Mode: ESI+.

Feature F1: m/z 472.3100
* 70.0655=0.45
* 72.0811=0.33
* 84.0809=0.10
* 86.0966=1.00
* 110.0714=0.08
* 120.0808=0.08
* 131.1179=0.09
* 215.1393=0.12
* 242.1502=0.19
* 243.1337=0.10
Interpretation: By mass alone: 131.1179 C6H15N2O+, 86.0966 C5H12N+, 84.0809 C5H10N+, 72.0811 C4H10N+, 70.0655 C4H8N+. No formula scored well. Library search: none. RT = 2.9 min

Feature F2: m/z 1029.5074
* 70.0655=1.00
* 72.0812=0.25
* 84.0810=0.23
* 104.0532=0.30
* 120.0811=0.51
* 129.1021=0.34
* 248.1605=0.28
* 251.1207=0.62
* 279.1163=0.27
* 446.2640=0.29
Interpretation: Ion formula probably C48H73N10O13S+. A better scan would help confirm this. RT = 3.0 min

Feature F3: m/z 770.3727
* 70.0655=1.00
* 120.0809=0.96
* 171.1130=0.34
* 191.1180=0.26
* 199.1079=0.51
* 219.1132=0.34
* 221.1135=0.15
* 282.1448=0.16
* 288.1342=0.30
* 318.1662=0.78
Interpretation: C37H52N7O11+; most likely C37H51N7O11 as [M+H]+. No structure assigned. RT = 3.0 min.
Ranked candidates for C37H51N7O11 [M+H]+: CC(NC(=O)C(N)Cc1ccccc1)C(=O)NC(CO)C(=O)NC(Cc1ccccc1)C(=O)N1CCCC1C(=O)NC(C(=O)NC(C(=O)O)C(C)O)C(C)O (in silico) 19% | something else 81%

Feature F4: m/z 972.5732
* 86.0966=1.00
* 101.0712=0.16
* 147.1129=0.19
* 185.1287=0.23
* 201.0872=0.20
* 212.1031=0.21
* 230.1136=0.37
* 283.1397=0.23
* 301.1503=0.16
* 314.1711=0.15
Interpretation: By mass alone: 147.1129 C6H15N2O2+, 101.0712 C4H9N2O+, 86.0966 C5H12N+. No formula scored well. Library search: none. RT = 3.0 min

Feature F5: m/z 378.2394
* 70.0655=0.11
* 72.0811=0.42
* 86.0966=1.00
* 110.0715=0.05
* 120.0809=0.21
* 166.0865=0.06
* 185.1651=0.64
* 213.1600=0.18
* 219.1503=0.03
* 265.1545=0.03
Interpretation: Fragment formulas: 213.1600 C11H21N2O2+, 185.1651 C10H21N2O+, 120.0809 C8H10N+, 86.0966 C5H12N+, 72.0811 C4H10N+, 70.0655 C4H8N+. [M+H]+ of C20H31N3O4; a weak lead is Val-Ile-Phe, CCC(C)C(NC(=O)C(N)C(C)C)C(=O)NC(Cc1ccccc1)C(=O)O or something close to it. RT = 3.0 min.
Ranked candidates for C20H31N3O4 [M+H]+: Val-Leu-Phe, CC(C)CC(NC(=O)C(N)C(C)C)C(=O)NC(Cc1ccccc1)C(=O)O 19% | Val-Ile-Phe, CCC(C)C(NC(=O)C(N)C(C)C)C(=O)NC(Cc1ccccc1)C(=O)O 8% | something else 73%

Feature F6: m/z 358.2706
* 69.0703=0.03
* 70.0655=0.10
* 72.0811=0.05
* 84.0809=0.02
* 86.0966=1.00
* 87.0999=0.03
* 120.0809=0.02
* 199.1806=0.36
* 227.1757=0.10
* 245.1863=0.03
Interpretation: C18H36N3O4+; most likely C18H35N3O4 as [M+H]+. No structure assigned. RT = 3.0 min.
Ranked candidates for C18H35N3O4 [M+H]+: Leu-leu-leu, CC(C)CC(N)C(=O)NC(CC(C)C)C(=O)NC(CC(C)C)C(=O)O 15% | Ile-Ile-Ile, CCC(C)C(N)C(=O)NC(C(=O)NC(C(=O)O)C(C)CC)C(C)CC 4% | something else 81%

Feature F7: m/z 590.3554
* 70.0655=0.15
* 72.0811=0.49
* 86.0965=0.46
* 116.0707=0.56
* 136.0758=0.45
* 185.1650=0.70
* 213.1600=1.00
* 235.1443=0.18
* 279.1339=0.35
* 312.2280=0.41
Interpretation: Fragments: 213.1600 C11H21N2O2+, 185.1650 C10H21N2O+. [M+H]+ of C30H47N5O7; a weak lead is CC(C)CC(N)C(=O)NC(C(=O)NC(C(=O)NC(Cc1ccc(O)cc1)C(=O)N1CCCC1C(=O)O)C(C)C)C(C)C or something close to it. RT = 3.0 min.
Ranked candidates for C30H47N5O7 [M+H]+: CC(C)CC(N)C(=O)NC(C(=O)NC(C(=O)NC(Cc1ccc(O)cc1)C(=O)N1CCCC1C(=O)O)C(C)C)C(C)C 40% | CC(C)CC(NC(=O)C(N)C(C)C)C(=O)NC(C(=O)NC(Cc1ccc(O)cc1)C(=O)N1CCCC1C(=O)O)C(C)C (in silico) 3% | something else 57%

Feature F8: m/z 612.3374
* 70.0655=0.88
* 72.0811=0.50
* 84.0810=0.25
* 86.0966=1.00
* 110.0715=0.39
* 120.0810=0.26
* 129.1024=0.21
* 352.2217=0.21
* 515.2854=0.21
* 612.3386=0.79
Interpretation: By mass alone: 120.0810 C8H10N+, 110.0715 C5H8N3+, 86.0966 C5H12N+, 72.0811 C4H10N+, 70.0655 C4H8N+. No formula scored well. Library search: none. RT = 3.0 min

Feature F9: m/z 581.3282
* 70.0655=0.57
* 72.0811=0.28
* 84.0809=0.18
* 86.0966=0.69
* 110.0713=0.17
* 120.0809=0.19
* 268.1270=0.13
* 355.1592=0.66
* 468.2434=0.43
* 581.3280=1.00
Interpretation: C25H46N6NaO8+; most likely C25H46N6O8 as [M+Na]+. No structure assigned. Another ion of the same compound would help confirm this. RT = 3.0 min

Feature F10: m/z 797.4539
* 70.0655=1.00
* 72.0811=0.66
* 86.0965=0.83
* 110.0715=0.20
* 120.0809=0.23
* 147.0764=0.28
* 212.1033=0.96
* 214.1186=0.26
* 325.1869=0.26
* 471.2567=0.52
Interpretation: C35H61N10O11+; most likely C35H60N10O11 as [M+H]+. No structure assigned. RT = 3.0 min

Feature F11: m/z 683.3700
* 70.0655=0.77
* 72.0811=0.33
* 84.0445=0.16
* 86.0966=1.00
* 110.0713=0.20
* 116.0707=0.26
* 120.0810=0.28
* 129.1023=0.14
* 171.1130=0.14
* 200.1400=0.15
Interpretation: By mass alone: 120.0810 C8H10N+, 116.0707 C5H10NO2+, 86.0966 C5H12N+, 72.0811 C4H10N+, 70.0655 C4H8N+. Ranked ion formulas (unconfirmed): C29H55N4O14+ (93% of fragment height). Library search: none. RT = 3.1 min

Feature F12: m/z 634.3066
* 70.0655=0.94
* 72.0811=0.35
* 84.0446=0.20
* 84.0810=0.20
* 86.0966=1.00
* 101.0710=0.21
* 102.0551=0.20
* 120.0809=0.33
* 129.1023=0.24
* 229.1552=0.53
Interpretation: Ion formula probably C26H48N7O7S2+. Another ion of the same compound would help confirm this. RT = 3.1 min

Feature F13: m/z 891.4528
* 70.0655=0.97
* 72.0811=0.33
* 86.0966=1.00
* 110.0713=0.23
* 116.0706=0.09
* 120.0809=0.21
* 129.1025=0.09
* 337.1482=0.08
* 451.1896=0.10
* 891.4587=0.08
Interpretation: By mass alone: 120.0809 C8H10N+, 110.0713 C5H8N3+, 86.0966 C5H12N+, 72.0811 C4H10N+, 70.0655 C4H8N+. No formula scored well. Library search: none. RT = 3.1 min

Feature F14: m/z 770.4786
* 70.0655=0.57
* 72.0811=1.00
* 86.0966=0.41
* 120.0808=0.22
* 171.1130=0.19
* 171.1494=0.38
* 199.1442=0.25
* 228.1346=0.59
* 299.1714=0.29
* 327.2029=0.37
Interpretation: By mass alone: 171.1494 C9H19N2O+, 120.0808 C8H10N+, 86.0966 C5H12N+, 72.0811 C4H10N+, 70.0655 C4H8N+. No formula scored well. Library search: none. RT = 3.1 min

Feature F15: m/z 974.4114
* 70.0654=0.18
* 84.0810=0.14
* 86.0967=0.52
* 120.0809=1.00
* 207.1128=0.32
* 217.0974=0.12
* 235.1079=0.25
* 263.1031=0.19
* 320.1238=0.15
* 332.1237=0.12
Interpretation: Ion formula probably C43H60N9O17+. RT = 3.1 min

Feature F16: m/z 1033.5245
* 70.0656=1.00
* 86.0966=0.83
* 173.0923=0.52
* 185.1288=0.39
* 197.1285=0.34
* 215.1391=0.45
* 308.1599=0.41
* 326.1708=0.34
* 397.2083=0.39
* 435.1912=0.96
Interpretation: By mass alone: 173.0923 C7H13N2O3+, 86.0966 C5H12N+, 70.0656 C4H8N+. No formula scored well. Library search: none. RT = 3.1 min

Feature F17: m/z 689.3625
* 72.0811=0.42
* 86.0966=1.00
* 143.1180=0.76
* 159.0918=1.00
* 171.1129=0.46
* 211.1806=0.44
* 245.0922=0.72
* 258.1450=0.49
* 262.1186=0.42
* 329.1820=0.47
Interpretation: Ion formula probably C32H49N8O9+. RT = 3.1 min

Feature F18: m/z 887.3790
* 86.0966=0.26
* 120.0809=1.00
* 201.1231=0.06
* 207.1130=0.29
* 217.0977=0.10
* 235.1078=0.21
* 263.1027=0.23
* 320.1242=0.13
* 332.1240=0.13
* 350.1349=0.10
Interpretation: Ion formula probably C40H55N8O15+. RT = 3.1 min

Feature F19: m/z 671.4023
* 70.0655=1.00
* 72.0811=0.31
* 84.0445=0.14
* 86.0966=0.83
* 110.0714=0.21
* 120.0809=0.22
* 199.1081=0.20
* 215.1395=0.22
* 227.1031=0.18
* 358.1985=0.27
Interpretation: By mass alone: 120.0809 C8H10N+, 110.0714 C5H8N3+, 86.0966 C5H12N+, 72.0811 C4H10N+, 70.0655 C4H8N+. No formula scored well. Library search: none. RT = 3.2 min

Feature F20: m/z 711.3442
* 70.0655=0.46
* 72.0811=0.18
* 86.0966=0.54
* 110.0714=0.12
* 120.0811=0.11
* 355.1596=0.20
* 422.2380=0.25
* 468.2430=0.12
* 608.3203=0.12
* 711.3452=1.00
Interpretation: By mass alone: 120.0811 C8H10N+, 110.0714 C5H8N3+, 86.0966 C5H12N+, 72.0811 C4H10N+, 70.0655 C4H8N+. No formula scored well. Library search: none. RT = 3.2 min

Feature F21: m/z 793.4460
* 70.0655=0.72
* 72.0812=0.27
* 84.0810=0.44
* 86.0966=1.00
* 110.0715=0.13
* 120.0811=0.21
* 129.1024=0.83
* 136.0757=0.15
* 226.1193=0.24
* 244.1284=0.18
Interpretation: Ion formula probably C37H61N8O11+. A better scan would help confirm this. RT = 3.2 min

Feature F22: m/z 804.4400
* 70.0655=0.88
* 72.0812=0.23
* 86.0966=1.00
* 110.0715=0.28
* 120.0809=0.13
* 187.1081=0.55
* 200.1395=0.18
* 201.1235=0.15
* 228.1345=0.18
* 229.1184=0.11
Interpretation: By mass alone: 120.0809 C8H10N+, 110.0715 C5H8N3+, 86.0966 C5H12N+, 72.0812 C4H10N+, 70.0655 C4H8N+. No formula scored well. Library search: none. RT = 3.2 min

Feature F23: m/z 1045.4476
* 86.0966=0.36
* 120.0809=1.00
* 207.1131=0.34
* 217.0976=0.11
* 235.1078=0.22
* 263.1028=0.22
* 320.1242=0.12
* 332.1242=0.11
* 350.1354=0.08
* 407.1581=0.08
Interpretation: Fragments: 120.0809 C8H10N+, 86.0966 C5H12N+. Ion formula probably C46H65N10O18+. RT = 3.2 min

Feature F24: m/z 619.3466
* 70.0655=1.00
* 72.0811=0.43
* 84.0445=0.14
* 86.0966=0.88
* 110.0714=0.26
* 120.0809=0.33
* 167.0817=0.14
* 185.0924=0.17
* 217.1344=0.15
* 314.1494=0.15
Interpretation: Main product ions: 86.0966 C5H12N+, 70.0655 C4H8N+. C30H47N6O8+; most likely C30H46N6O8 as [M+H]+. No structure assigned. RT = 3.2 min.
Ranked candidates for C30H46N6O8 [M+H]+: CC(C)CC(NC(=O)C(CO)NC(=O)C1CCCN1C(=O)C(N)Cc1ccccc1)C(=O)NC(C(=O)NCC(=O)O)C(C)C (in silico) 10% | CCC(C)C(NC(=O)C(CO)NC(=O)C1CCCN1C(=O)C(N)Cc1ccccc1)C(=O)NC(C(=O)NCC(=O)O)C(C)C (in silico) 3% | something else 87%

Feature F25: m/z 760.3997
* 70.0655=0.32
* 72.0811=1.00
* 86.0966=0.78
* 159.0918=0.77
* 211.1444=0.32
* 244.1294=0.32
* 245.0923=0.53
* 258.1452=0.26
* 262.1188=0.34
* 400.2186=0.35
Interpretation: Fragments: 159.0918 C10H11N2+, 86.0966 C5H12N+, 72.0811 C4H10N+. C35H54N9O10+; most likely C35H53N9O10 as [M+H]+. No structure assigned. RT = 3.2 min

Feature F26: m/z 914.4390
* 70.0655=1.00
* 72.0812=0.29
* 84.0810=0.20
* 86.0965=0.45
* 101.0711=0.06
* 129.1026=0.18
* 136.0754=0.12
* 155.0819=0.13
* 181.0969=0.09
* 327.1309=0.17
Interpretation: [M+Na]+ of C44H61N9O11; a weak lead is CC(C)C(N)C(=O)NC(C(=O)NC(Cc1ccc(O)cc1)C(=O)N1CCCC1C(=O)NC(Cc1c[nH]c2ccccc12)C(=O)NC(C(=O)NC(CCC(N)=O)C(=O)O)C(C)O)C(C)C or something close to it. Another ion of the same compound would help confirm this. RT = 3.2 min

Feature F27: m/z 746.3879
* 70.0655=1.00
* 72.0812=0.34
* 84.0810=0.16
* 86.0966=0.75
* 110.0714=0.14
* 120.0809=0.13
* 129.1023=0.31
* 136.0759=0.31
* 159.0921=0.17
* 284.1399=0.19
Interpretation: Ion formula probably C39H52N7O8+. Another ion of the same compound would help confirm this. RT = 3.2 min

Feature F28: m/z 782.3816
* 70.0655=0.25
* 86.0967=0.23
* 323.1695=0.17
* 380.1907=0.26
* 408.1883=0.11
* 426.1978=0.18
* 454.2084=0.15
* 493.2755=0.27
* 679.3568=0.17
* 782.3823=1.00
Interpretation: Ion formula probably C35H53N9NaO10+. RT = 3.2 min

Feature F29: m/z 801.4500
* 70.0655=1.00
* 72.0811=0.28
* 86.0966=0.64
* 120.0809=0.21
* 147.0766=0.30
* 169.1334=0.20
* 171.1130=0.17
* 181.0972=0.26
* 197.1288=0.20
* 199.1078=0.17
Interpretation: Main product ions: 147.0766 C5H11N2O3+, 86.0966 C5H12N+, 72.0811 C4H10N+, 70.0655 C4H8N+. C39H61N8O10+; most likely C39H60N8O10 as [M+H]+. No structure assigned. RT = 3.2 min

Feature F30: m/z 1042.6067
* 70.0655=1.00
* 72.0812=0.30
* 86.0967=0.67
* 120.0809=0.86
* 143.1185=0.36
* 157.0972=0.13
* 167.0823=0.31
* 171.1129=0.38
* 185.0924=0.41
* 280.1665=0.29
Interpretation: Fragment formulas: 185.0924 C8H13N2O3+, 171.1129 C8H15N2O2+, 143.1185 C7H15N2O+, 120.0809 C8H10N+, 86.0967 C5H12N+, 70.0655 C4H8N+. C49H80N13O12+; most likely C49H79N13O12 as [M+H]+. No structure assigned. RT = 3.2 min

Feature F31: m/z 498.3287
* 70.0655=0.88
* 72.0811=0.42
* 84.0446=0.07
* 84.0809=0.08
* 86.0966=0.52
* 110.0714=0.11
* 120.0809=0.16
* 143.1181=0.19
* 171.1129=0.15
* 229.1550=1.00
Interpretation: [M+H]+ of C24H43N5O6; a weak lead is CCC(C)C(N)C(=O)NC(C(=O)N1CCCC1C(=O)NC(C(=O)NC(C)C(=O)O)C(C)C)C(C)C or something close to it. RT = 3.2 min

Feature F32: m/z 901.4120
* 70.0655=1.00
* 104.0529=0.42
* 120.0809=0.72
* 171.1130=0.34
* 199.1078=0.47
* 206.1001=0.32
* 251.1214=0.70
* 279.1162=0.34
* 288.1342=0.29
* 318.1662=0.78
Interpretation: Ion formula probably C42H61N8O12S+. RT = 3.3 min.
Ranked candidates for C42H60N8O12S [M+H]+: CSCCC(N)C(=O)NC(Cc1ccccc1)C(=O)NC(C)C(=O)NC(CO)C(=O)NC(Cc1ccccc1)C(=O)N1CCCC1C(=O)NC(C(=O)NC(C(=O)O)C(C)O)C(C)O (in silico) 12% | something else 88%

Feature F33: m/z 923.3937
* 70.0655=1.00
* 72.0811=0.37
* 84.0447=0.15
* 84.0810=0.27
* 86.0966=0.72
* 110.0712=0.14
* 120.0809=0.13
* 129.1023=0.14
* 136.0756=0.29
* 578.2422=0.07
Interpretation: By mass alone: 136.0756 C8H10NO+, 86.0966 C5H12N+, 84.0810 C5H10N+, 72.0811 C4H10N+, 70.0655 C4H8N+. No formula scored well. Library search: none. RT = 3.3 min

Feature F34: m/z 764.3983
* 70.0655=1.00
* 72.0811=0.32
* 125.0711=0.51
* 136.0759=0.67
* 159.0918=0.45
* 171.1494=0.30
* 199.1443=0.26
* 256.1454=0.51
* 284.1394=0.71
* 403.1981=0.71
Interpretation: [M+H]+ of C39H53N7O9; probably CC(C)C(N)C(=O)NC(C(=O)NC(Cc1ccc(O)cc1)C(=O)N1CCCC1C(=O)NC(Cc1c[nH]c2ccccc12)C(=O)NC(C(=O)O)C(C)O)C(C)C or a near isomer. Likely class: Polypeptides. RT = 3.3 min.
Ranked candidates for C39H53N7O9 [M+H]+: CC(C)C(N)C(=O)NC(C(=O)NC(Cc1ccc(O)cc1)C(=O)N1CCCC1C(=O)NC(Cc1c[nH]c2ccccc12)C(=O)NC(C(=O)O)C(C)O)C(C)C 78% | something else 22%

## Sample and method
Organism: Mus musculus
Acquired on: Q Exactive
Preparation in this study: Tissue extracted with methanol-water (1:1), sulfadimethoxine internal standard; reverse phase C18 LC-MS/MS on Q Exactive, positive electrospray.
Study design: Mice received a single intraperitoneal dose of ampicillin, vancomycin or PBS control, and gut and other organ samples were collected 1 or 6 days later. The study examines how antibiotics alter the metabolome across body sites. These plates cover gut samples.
Extract: methanol-water (1:1)
Method: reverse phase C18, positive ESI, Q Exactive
Material: colon
Project: ABX 3D Mouse Plates 1-16
Keywords: 3DMouse
